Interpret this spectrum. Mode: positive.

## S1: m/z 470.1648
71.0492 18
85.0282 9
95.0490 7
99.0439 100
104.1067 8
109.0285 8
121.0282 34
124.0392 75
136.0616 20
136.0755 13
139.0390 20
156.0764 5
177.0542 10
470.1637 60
Tentative composition C21H28NO11+. Elutes at 0.4 min.
Fragment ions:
  m/z 71.0492 C4H7O+
  m/z 85.0282 C4H5O2+
  m/z 95.0490 C6H7O+
  m/z 99.0439 C5H7O2+
  m/z 104.1067 C5H14NO+
  m/z 109.0285 C6H5O2+
  m/z 121.0282 C7H5O2+
  m/z 124.0392 C6H6NO2+
  m/z 136.0755 C8H10NO+
  m/z 139.0390 C7H7O3+
  m/z 177.0542 C10H9O3+
  m/z 470.1637 precursor

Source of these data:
Source: Alternaria
Acquired on: Q Exactive
Study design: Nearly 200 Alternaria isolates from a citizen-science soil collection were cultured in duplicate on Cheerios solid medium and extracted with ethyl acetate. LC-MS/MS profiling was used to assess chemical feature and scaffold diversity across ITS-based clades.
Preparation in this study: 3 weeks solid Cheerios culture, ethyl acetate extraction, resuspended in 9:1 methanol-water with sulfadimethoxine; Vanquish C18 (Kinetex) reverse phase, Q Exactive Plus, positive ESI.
Run details: extract: ethyl acetate; method: C18 reverse phase, positive ESI, Q Exactive; time: 3 weeks; material: fungal culture extract
Study: Chemical and Genetic Fungal Diversity
Accession: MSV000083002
